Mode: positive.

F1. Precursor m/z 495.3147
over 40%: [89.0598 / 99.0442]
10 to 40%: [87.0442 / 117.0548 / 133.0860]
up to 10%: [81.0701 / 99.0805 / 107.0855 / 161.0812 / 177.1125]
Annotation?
Small ions: 133.0860 C6H13O3+, 117.0548 C5H9O3+, 99.0805 C6H11O+, 99.0442 C5H7O2+, 89.0598 C4H9O2+, 87.0442 C4H7O2+, 81.0701 C6H9+. Often a marker: 133.0860 (polyethylene glycol unit), 89.0598 (polyethylene glycol unit); isomers are possible. Formula candidates: C24H47O10+, score 0.15. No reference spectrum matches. Retention time: 6.5 min.

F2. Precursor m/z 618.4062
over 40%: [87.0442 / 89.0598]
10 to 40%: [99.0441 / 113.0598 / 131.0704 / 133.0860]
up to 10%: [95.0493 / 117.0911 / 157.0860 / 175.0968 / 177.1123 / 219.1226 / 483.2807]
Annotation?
Likely formula C28H56O13 ([M+NH4]+, ion C28H60NO13+). Retention time: 6.6 min.
Structure candidates for C28H56O13 [M+NH4]+, most likely first: 21% CCCCOCCOCCOCCOCCOCCOCCOCCOCCOCCOCCOCCOC(C)=O | 4% CCCCOCCOCCOCCOCCOCCOCCOCCOCCOCCOCCOCCC(=O)OC | 75% other
Peak assignments: 219.1226 C10H19O5+ | 177.1123 C8H17O4+ | 175.0968 C8H15O4+ | 157.0860 C8H13O3+ | 133.0860 C6H13O3+ | 131.0704 C6H11O3+ | 117.0911 C6H13O2+ | 113.0598 C6H9O2+ | 99.0441 C5H7O2+ | 95.0493 C6H7O+ | 89.0598 C4H9O2+ | 87.0442 C4H7O2+

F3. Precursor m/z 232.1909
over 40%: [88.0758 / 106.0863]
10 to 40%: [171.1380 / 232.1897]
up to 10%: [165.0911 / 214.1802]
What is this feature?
Likely N,N-bis(2-hydroxyethyl)octanamide, CCCCCCCC(=O)N(CCO)CCO (C12H25NO3, [M+H]+). Class: Fatty Acyls. Retention time: 6.6 min.
Structure candidates for C12H25NO3 [M+H]+, most likely first: 78% N,N-bis(2-hydroxyethyl)octanamide, CCCCCCCC(=O)N(CCO)CCO | 22% other
Peak assignments: 232.1897 C12H26NO3+ (precursor) | 214.1802 C12H24NO2+ loss of H2O | 171.1380 C10H19O2+ loss of C2H7NO | 106.0863 C4H12NO2+ (*N(CCO)CCO) | 88.0758 C4H10NO+

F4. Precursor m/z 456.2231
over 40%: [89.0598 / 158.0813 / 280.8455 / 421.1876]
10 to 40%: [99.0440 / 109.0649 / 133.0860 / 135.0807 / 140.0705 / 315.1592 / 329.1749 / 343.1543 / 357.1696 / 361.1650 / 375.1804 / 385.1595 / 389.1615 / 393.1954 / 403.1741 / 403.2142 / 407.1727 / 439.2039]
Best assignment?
Best ion formula, uncertain: C22H34NO9+. Retention time: 6.7 min.
Peak assignments: 403.1741 C22H27O7+ loss of 2 H2O + NH3 | 375.1804 C21H27O6+ loss of CH7NO3 | 361.1650 C20H25O6+ loss of C2H9NO3 | 357.1696 C21H25O5+ loss of CH9NO4 | 343.1543 C20H23O5+ | 329.1749 C20H25O4+ | 315.1592 C19H23O4+ | 158.0813 C7H12NO3+ | 135.0807 C9H11O+ | 133.0860 C6H13O3+ | 109.0649 C7H9O+ | 99.0440 C5H7O2+ | 89.0598 C4H9O2+

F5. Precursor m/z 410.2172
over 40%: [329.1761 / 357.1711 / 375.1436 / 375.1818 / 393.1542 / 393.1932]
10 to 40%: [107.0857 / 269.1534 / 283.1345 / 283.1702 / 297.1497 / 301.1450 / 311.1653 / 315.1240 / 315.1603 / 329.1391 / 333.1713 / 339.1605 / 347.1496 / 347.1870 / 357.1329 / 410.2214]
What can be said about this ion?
Likely formula C21H28O7 ([M+NH4]+, ion C21H32NO7+). Retention time: 6.7 min.

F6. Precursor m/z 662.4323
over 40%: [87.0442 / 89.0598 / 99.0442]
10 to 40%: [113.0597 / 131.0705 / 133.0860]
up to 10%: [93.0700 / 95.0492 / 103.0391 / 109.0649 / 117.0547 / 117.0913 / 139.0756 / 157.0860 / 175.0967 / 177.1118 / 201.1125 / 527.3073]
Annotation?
Likely formula C30H60O14 ([M+NH4]+, ion C30H64NO14+). Retention time: 6.7 min.
Peak assignments: 201.1125 C10H17O4+ | 177.1118 C8H17O4+ | 175.0967 C8H15O4+ | 157.0860 C8H13O3+ | 139.0756 C8H11O2+ | 133.0860 C6H13O3+ | 131.0705 C6H11O3+ | 117.0913 C6H13O2+ | 117.0547 C5H9O3+ | 113.0597 C6H9O2+ | 109.0649 C7H9O+ | 103.0391 C4H7O3+ | 99.0442 C5H7O2+ | 95.0492 C6H7O+ | 93.0700 C7H9+ | 89.0598 C4H9O2+ | 87.0442 C4H7O2+

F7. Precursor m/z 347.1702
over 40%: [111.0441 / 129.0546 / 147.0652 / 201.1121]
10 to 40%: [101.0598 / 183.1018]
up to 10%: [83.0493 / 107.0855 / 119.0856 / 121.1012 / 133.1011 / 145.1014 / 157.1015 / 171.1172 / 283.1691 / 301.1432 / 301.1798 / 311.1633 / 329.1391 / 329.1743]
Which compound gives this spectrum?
Likely formula C16H26O8 ([M+H]+, ion C16H27O8+). Retention time: 6.7 min.
Structure candidates for C16H26O8 [M+H]+, most likely first: 41% 6-[4-(5-carboxypentanoyloxy)butoxy]-6-oxohexanoic acid, O=C(O)CCCCC(=O)OCCCCOC(=O)CCCCC(=O)O | 15% 6-[3-(5-carboxypentanoyloxy)butoxy]-6-oxohexanoic acid, CC(CCOC(=O)CCCCC(=O)O)OC(=O)CCCCC(=O)O | 5% CC(COC(=O)CCCCC(=O)O)COC(=O)CCCCC(=O)O | 39% other
Peak assignments: 201.1121 C10H17O4+ | 183.1018 C10H15O3+ | 171.1172 C13H15+ | 157.1015 C12H13+ | 147.0652 C6H11O4+ | 145.1014 C11H13+ | 133.1011 C10H13+ | 129.0546 C6H9O3+ | 121.1012 C9H13+ | 119.0856 C9H11+ | 111.0441 C6H7O2+ | 107.0855 C8H11+ | 101.0598 C5H9O2+ | 83.0493 C5H7O+

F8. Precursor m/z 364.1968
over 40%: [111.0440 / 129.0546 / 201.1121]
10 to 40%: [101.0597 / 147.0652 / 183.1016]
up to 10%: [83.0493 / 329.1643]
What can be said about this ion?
Tentatively 6-[4-(5-carboxypentanoyloxy)butoxy]-6-oxohexanoic acid, O=C(O)CCCCC(=O)OCCCCOC(=O)CCCCC(=O)O or a related isomer (C16H26O8, [M+NH4]+). Class: Carboxylic acids and derivatives. Retention time: 6.7 min.
Structure candidates for C16H26O8 [M+NH4]+, most likely first: 41% 6-[4-(5-carboxypentanoyloxy)butoxy]-6-oxohexanoic acid, O=C(O)CCCCC(=O)OCCCCOC(=O)CCCCC(=O)O | 15% 6-[3-(5-carboxypentanoyloxy)butoxy]-6-oxohexanoic acid, CC(CCOC(=O)CCCCC(=O)O)OC(=O)CCCCC(=O)O | 44% other
Peak assignments: 201.1121 C10H17O4+ | 183.1016 C10H15O3+ | 147.0652 C6H11O4+ | 129.0546 C6H9O3+ | 111.0440 C6H7O2+ | 101.0597 C5H9O2+ | 83.0493 C5H7O+

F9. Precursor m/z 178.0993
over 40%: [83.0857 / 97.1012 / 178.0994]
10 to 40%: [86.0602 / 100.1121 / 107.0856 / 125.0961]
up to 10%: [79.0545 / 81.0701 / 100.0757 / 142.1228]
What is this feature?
[M+H]+ of C8H16ClNO; best candidate, uncertain: 8-chlorooctanamide, NC(=O)CCCCCCCCl. Class: Fatty Acyls. Retention time: 6.7 min.
Structure candidates for C8H16ClNO [M+H]+, most likely first: 64% 8-chlorooctanamide, NC(=O)CCCCCCCCl | 36% other
Peak assignments: 178.0994 C8H17ClNO+ (precursor) | 142.1228 C8H16NO+ loss of HCl | 100.1121 C6H14N+ loss of C2H3ClO | 100.0757 C5H10NO+ loss of C3H7Cl | 97.1012 C7H13+ loss of CH4ClNO | 86.0602 C4H8NO+ loss of C4H9Cl | 83.0857 C6H11+ loss of C2H6ClNO | 81.0701 C6H9+ loss of C2H8ClNO | 79.0545 C6H7+ loss of C2H10ClNO

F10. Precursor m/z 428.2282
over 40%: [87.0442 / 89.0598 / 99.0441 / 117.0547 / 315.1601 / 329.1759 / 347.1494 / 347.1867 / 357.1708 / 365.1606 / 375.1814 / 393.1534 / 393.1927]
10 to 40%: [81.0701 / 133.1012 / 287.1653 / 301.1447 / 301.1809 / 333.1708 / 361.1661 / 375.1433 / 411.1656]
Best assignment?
Likely formula C21H30O8 ([M+NH4]+, ion C21H34NO8+). Retention time: 6.8 min.
Peak assignments: 375.1814 C21H27O6+ loss of 2 H2O + NH3 | 365.1606 C19H25O7+ loss of C2H9NO | 357.1708 C21H25O5+ loss of H9NO3 | 347.1494 C19H23O6+ loss of C2H11NO2 | 333.1708 C19H25O5+ loss of C2H9NO3 | 329.1759 C20H25O4+ loss of CH9NO4 | 315.1601 C19H23O4+ | 301.1809 C19H25O3+ | 133.1012 C10H13+ | 117.0547 C5H9O3+ | 99.0441 C5H7O2+ | 89.0598 C4H9O2+ | 87.0442 C4H7O2+ | 81.0701 C6H9+

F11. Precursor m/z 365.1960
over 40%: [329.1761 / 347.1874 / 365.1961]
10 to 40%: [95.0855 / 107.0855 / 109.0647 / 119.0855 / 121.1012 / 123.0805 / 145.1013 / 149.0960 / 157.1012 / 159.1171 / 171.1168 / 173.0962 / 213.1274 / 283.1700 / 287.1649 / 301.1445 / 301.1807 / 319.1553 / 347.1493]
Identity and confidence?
Likely formula C20H28O6 ([M+H]+, ion C20H29O6+). Retention time: 6.8 min.
Peak assignments: 365.1961 C20H29O6+ (precursor) | 301.1807 C19H25O3+ loss of CH2O2 + H2O | 301.1445 C18H21O4+ loss of C2H8O2 | 287.1649 C18H23O3+ loss of C2H6O3 | 283.1700 C19H23O2+ loss of CH6O4 | 213.1274 C15H17O+ | 173.0962 C12H13O+ | 171.1168 C13H15+ | 159.1171 C12H15+ | 157.1012 C12H13+ | 149.0960 C10H13O+ | 145.1013 C11H13+ | 123.0805 C8H11O+ | 121.1012 C9H13+ | 119.0855 C9H11+ | 109.0647 C7H9O+ | 107.0855 C8H11+ | 95.0855 C7H11+

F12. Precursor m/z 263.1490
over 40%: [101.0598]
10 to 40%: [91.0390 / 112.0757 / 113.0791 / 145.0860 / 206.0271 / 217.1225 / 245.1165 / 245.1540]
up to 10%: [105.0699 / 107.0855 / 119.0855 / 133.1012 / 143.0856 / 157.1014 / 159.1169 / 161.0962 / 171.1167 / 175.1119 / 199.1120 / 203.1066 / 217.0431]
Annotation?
Likely formula C12H22O6 ([M+H]+, ion C12H23O6+). Retention time: 6.8 min.
Structure candidates for C12H22O6 [M+H]+, most likely first: 46% Etoglucid, C(COCCOCC1CO1)OCCOCC1CO1 | 10% 1,2:5,6-Di-O-isopropylidene-glucitol, CC1(C)OCC(C(O)C(O)C2COC(C)(C)O2)O1 | 3% 1-[2-[2-[2-(2-oxopropoxy)ethoxy]ethoxy]ethoxy]propan-2-one, CC(=O)COCCOCCOCCOCC(C)=O | 41% other
Peak assignments: 161.0962 C11H13O+ | 145.0860 C7H13O3+ | 143.0856 C11H11+ | 133.1012 C10H13+ | 119.0855 C9H11+ | 107.0855 C8H11+ | 105.0699 C8H9+ | 101.0598 C5H9O2+ | 91.0390 C3H7O3+

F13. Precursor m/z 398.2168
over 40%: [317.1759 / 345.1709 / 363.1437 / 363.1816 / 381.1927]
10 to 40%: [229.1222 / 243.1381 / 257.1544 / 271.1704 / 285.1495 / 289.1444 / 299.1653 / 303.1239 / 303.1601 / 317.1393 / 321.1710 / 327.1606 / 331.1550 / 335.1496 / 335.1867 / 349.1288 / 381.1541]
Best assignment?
Likely formula C20H28O7 ([M+NH4]+, ion C20H32NO7+). Retention time: 6.8 min.
Peak assignments: 345.1709 C20H25O5+ loss of 2 H2O + NH3 | 335.1496 C18H23O6+ loss of C2H9NO | 331.1550 C19H23O5+ loss of CH9NO2 | 317.1759 C19H25O4+ loss of CH7NO3 | 317.1393 C18H21O5+ loss of C2H11NO2 | 303.1601 C18H23O4+ loss of C2H9NO3 | 299.1653 C19H23O3+ loss of CH9NO4 | 289.1444 C17H21O4+ | 285.1495 C18H21O3+ | 271.1704 C18H23O2+ | 257.1544 C17H21O2+

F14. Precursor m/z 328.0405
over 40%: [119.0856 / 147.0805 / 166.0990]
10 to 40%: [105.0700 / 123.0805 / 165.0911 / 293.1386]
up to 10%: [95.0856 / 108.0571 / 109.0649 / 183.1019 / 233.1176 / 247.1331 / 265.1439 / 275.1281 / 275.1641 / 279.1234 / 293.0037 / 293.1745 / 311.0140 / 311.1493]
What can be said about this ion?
Small ions: 123.0805 C8H11O+, 119.0856 C9H11+, 109.0649 C7H9O+, 105.0700 C8H9+, 95.0856 C7H11+. Formula candidates: C14H15ClNO4S+, score 0.43. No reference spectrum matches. Retention time: 6.8 min.

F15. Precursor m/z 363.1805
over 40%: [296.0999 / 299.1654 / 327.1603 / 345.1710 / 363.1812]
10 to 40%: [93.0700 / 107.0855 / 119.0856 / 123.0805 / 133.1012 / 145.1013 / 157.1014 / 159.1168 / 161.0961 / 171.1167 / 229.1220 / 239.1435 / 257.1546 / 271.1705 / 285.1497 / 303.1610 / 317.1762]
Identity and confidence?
Likely formula C20H26O6 ([M+H]+, ion C20H27O6+). Retention time: 6.9 min.
Peak assignments: 363.1812 C20H27O6+ (precursor) | 327.1603 C20H23O4+ loss of 2 H2O | 257.1546 C17H21O2+ | 239.1435 C17H19O+ | 229.1220 C15H17O2+ | 171.1167 C13H15+ | 161.0961 C11H13O+ | 159.1168 C12H15+ | 157.1014 C12H13+ | 145.1013 C11H13+ | 133.1012 C10H13+ | 123.0805 C8H11O+ | 119.0856 C9H11+ | 107.0855 C8H11+ | 93.0700 C7H9+

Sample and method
Source given for the study: environmental samples
Instrument: Q Exactive
Study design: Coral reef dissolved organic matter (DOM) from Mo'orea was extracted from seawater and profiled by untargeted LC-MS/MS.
Setting: coral reef, Mo'orea
Material: seawater DOM (PPL extract)
Method: Q Exactive LC-MS/MS, PPL extract
Data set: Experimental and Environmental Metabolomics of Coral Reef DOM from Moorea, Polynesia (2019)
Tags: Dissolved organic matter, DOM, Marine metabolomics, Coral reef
